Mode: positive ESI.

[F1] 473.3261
185.1315	100	C14H17+
149.0962	76	C10H13O+
231.1380	65	C15H19O2+
427.3182	65	C28H43O3+ (CH2O2 lost)
233.1531	63	C15H21O2+
199.1478	59	C15H19+
201.1628	56	C15H21+
187.1487	56
391.2950	48
455.3128	48	C29H43O4+ (H2O lost)
159.1165	48	C12H15+
437.3046	47	C29H41O3+ (2 H2O lost)
217.1567	44
189.1628	41	C14H21+
186.1345	41
245.1504	40
177.1609	39
145.1009	37	C11H13+
219.1748	37
191.1436	37
173.1306	34
175.1493	31
409.3084	31	C28H41O2+ (CH2O2 + H2O lost)
119.0852	31	C9H11+
133.1010	31	C10H13+
213.1626	31	C16H21+
456.3091	28
188.1538	27
161.1331	27
171.1157	27	C13H15+
147.1173	26
107.0832	25
121.1008	24	C9H13+
428.3224	24
205.1578	23	C14H21O+
149.1314	23	C11H17+
Likely formula C29H44O5 ([M+H]+, ion C29H45O5+). Confidence 0.84. RT 5.6 min.

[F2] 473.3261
177.1626	100	C13H21+
159.1172	41	C12H15+
173.1312	40	C13H17+
189.1631	38	C14H21+
185.1313	36	C14H17+
121.1006	35	C9H13+
219.1384	32
201.1606	28
149.1317	28	C11H17+
187.1471	27	C14H19+
233.1521	27	C15H21O2+
455.3120	25
119.0845	22	C9H11+
163.1491	21
183.1181	21
231.1373	20	C15H19O2+
437.3038	19	C29H41O3+ (2 H2O lost)
157.0998	19	C12H13+
191.1783	19	C14H23+
147.1188	19
145.0992	18
229.1178	18
247.1313	17	C15H19O3+
203.1807	17
427.3223	17
197.1247	17
409.3162	16
161.1306	16
173.0959	16	C12H13O+
175.1448	16
203.1428	16	C14H19O+
133.1003	14	C10H13+
109.1018	14
135.1162	14	C10H15+
437.2659	13
107.0853	12	C8H11+
Likely formula C29H44O5 ([M+H]+, ion C29H45O5+). Confidence 0.87. RT 5.6 min.

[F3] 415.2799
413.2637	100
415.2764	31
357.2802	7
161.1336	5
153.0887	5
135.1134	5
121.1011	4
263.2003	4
Ion formula probably C24H40NaO4+. A better scan would help confirm this. RT 5.7 min.

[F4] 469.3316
197.1184	100
173.1320	48	C13H17+
219.1373	31	C14H19O2+
203.1782	31	C15H23+
191.1787	28	C14H23+
187.1471	28	C14H19+
133.1005	23	C10H13+
233.1541	23
175.1465	20	C13H19+
161.1312	19	C12H17+
147.1159	18	C11H15+
149.1320	17	C11H17+
121.1009	16	C9H13+
189.1625	15	C14H21+
135.1163	15	C10H15+
159.1161	14	C12H15+
217.1942	13	C16H25+
109.1008	12	C8H13+
205.1938	11	C15H25+
119.0860	11	C9H11+
245.1495	10
95.0841	9
174.1358	9
469.3308	8	precursor
145.1003	8	C11H13+
231.1371	7	C15H19O2+
220.1402	7
196.1098	7
148.1187	6
183.1006	6	C10H15O3+
198.1240	6
205.1594	5
123.1139	5
279.1562	5
185.1336	5
261.1505	5
Ion formula C30H45O4+; adduct and structure open. Confidence 0.99. RT 5.7 min.

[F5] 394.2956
96.0442	100	C5H6NO+
394.2948	84	precursor
319.3090	14
95.0843	9	C7H11+
185.1366	6
152.0696	6	C8H10NO2+
95.0598	5
315.1899	5
97.0601	5
120.0891	5
207.0717	5
290.2468	5	C19H32NO+
265.1309	5
133.1001	5	C10H13+
205.1156	5
262.0104	5
306.9328	5
304.1516	5
320.1283	4
331.2161	4
331.9160	4
184.9801	4
280.3014	4
Ion formula probably C23H40NO4+. A better scan would help confirm this. Confidence 0.76. RT 5.8 min.

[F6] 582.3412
146.0590	100	C9H8NO+
355.2632	85
192.0647	59	C10H10NO3+
174.0560	44
356.2650	23
245.1564	8
193.0670	7
128.0489	7	C9H6N+
254.1990	6
558.0143	6
175.0658	6
147.0582	6
247.1658	6
209.1313	4	C16H17+
235.1654	4
145.1006	4	C11H13+
Likely formula C34H47NO7 ([M+H]+, ion C34H48NO7+). Likely class: Steroids and steroid derivatives. A better scan would help confirm this. Confidence 0.91. RT 6.1 min.
Chance of each structure for C34H47NO7 [M+H]+: CC(CCC(=O)O)C1CCC2C3C(O)CC4CC(OC(=O)CC5C(=O)Nc6ccccc65)CCC4(C)C3CC(O)C12C (in silico) 0.15; none of these 0.85

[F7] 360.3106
282.2786	100	C18H36NO+ (C2H6O3 lost)
264.2680	88	C18H34N+ (C2H8O4 lost)
265.2688	20
283.2815	17
300.2876	17	C18H38NO2+ (C2H4O2 lost)
254.2846	13
342.2998	12	C20H40NO3+ (H2O lost)
252.2693	12
324.2886	9	C20H38NO2+ (2 H2O lost)
270.2788	8	C17H36NO+ (C3H6O3 lost)
253.2717	4
Tentatively the lipid Cer 20:0;O3 (C20H41NO4, [M+H]+). Confidence 0.69. RT 6.6 min.

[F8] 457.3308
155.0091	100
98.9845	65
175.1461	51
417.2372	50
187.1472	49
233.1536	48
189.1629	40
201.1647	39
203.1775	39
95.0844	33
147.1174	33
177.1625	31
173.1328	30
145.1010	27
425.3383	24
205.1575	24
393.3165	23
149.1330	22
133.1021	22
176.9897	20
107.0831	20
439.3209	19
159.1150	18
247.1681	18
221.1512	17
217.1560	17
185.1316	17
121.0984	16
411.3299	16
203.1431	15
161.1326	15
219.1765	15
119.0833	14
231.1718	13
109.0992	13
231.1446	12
Ion formula C29H45O4+; adduct and structure open. A better scan would help confirm this. RT 6.6 min.

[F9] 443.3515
161.1327	100	C12H17+
189.1626	75	C14H21+
175.1473	73	C13H19+
147.1143	69
201.1640	59	C15H21+
173.1312	57	C13H17+
145.1017	56
159.1149	54
187.1476	50	C14H19+
425.3404	49	C29H45O2+ (H2O lost)
135.1152	47
149.1309	47	C11H17+
121.0996	46
119.0853	46	C9H11+
133.1001	43	C10H13+
177.1633	40	C13H21+
107.0852	39	C8H11+
171.1152	38	C13H15+
185.1335	36
109.1005	34	C8H13+
203.1798	25
123.1177	25
197.1305	24
221.1530	24	C14H21O2+
163.1466	22	C12H19+
199.1470	21	C15H19+
95.0823	21
203.1410	20
191.1774	19
217.1588	19	C15H21O+
162.1369	16
193.1576	16	C13H21O+
160.1183	16
213.1626	16	C16H21+
215.1809	16
105.0699	15	C8H9+
Likely formula C29H46O3 ([M+H]+, ion C29H47O3+). Likely class: Prenol lipids. Confidence 0.75. RT 6.6 min.

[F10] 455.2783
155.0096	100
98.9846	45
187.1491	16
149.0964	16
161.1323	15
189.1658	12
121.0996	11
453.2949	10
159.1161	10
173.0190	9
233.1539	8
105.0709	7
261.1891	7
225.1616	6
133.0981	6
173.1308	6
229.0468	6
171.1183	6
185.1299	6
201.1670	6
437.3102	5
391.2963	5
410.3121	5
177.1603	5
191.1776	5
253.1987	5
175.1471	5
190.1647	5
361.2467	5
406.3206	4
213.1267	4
Small ions: 161.1323 C12H17+, 159.1161 C12H15+. Formula: undetermined. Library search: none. RT 6.7 min.

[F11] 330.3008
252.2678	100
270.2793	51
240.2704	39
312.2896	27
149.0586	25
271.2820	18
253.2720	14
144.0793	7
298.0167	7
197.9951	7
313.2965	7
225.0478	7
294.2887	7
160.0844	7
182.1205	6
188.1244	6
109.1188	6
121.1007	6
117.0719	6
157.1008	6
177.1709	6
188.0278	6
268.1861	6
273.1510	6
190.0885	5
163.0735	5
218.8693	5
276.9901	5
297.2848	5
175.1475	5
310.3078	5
Ion formula C19H40NO3+; adduct and structure open. A better scan would help confirm this. RT 6.8 min.

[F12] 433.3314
255.2104	100	C19H27+
273.2208	72	C19H29O+
274.2229	17
415.3202	16	C27H43O3+ (H2O lost)
256.2143	14
161.1330	11
147.1177	10
159.1146	9
357.2788	7
433.3316	6	precursor
416.3237	5
173.1326	5	C13H17+
133.0995	5
Ion formula C27H45O4+; adduct and structure open. A better scan would help confirm this. Confidence 0.95. RT 7.0 min.
Chance of each structure for C27H44O4 [M+H]+: Barbourgenin, CC1C2C(CC3C4CCC5CC(O)CCC5(C)C4CCC32C)OC12CCC(CO)CO2 0.07; CC1COC2(OC3CC4C5CCC6CC(O)CCC6(C)C5CCC4(C)C3C2C)C(O)C1 0.05; CC1COC(C2(O)OC3CC4C5CCC6CC(O)CCC6(C)C5CCC4(C)C3C2C)C1 0.04; none of these 0.84

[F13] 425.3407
161.1303	100
159.1153	96	C12H15+
175.1477	91	C13H19+
189.1628	85	C14H21+
201.1628	85	C15H21+
205.1580	83	C14H21O+
147.1154	82	C11H15+
187.1476	77	C14H19+
135.1168	75	C10H15+
121.1011	71	C9H13+
119.0847	70	C9H11+
407.3302	67	C29H43O+ (H2O lost)
215.1780	65	C16H23+
163.1473	65	C12H19+
95.0851	62	C7H11+
245.1910	61
145.0999	61	C11H13+
133.0991	58
177.1638	57	C13H21+
107.0852	56	C8H11+
149.1322	53	C11H17+
131.0853	52	C10H11+
227.1790	47	C17H23+
109.1003	44	C8H13+
203.1763	42
241.1927	40
177.1258	39	C12H17O+
105.0693	36	C8H9+
219.1734	35	C15H23O+
409.3432	30
199.1477	29	C15H19+
191.1848	29
185.1298	28
231.1740	28	C16H23O+
259.2050	27	C18H27O+
173.1328	26
Ion formula C29H45O2+; adduct and structure open. Confidence 1.00. RT 7.0 min.

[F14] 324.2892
264.2673	100	C18H34N+ (C2H4O2 lost)
265.2703	23
252.2680	11	C17H34N+ (C3H4O2 lost)
Likely the lipid Cer 20:1;O2 (C20H39NO3, [M+H-H2O]+). Confidence 0.74. RT 7.0 min.

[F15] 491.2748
251.0283	100	C6H13NaO7P+
491.2731	98	precursor
195.0028	90	C3H9NaO6P+
176.9911	60	C3H7NaO5P+
399.2251	24	C19H37NaO5P+ (C3H8O3 lost)
400.2277	12
177.9953	9
220.0052	9
417.2349	7	C19H39NaO6P+ (C3H6O2 lost)
120.0799	6
235.0263	5
165.0903	5	C10H13O2+
83.0902	5
168.9767	5
224.0036	5
252.0345	5
89.0590	4	C4H9O2+
213.1789	4
385.3120	4
Tentatively the lipid LPG O-16:1 (C22H45O8P, [M+Na]+). Confidence 0.67. RT 7.0 min.

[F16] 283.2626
107.0848	100	C8H11+
121.1008	95	C9H13+
135.1161	75	C10H15+
95.0855	68	C7H11+
93.0695	63	C7H9+
149.1322	53	C11H17+
97.0647	48	C6H9O+
111.0790	43
109.1002	37	C8H13+
97.1003	33	C7H13+
139.1117	31	C9H15O+
91.0554	25
191.1803	23
163.1467	22
125.0967	22
177.1658	18
153.1270	18	C10H17O+
123.1151	17
122.1034	16
247.2411	16	C18H31+ (2 H2O lost)
83.0876	15
205.1937	14	C15H25+ (C3H10O2 lost)
81.0691	14	C6H9+
79.0554	12
167.1443	11
190.9608	11
96.0863	10
105.0727	9
136.1177	8
248.2428	8
265.2493	8
150.1322	7
83.0487	7	C5H7O+
108.0898	7
195.1741	6	C13H23O+ (C5H12O lost)
223.2056	6	C15H27O+ (C3H8O lost)
Likely formula C18H34O2 ([M+H]+, ion C18H35O2+). Likely class: Fatty Acyls. Confidence 0.87. RT 7.1 min.

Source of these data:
Sample origin: Mus musculus
Mass spectrometer: impact
Method: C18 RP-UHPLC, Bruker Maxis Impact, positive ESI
Health: healthy
Material: caecum tissue
Extract: methanol-water (1:1)
Title: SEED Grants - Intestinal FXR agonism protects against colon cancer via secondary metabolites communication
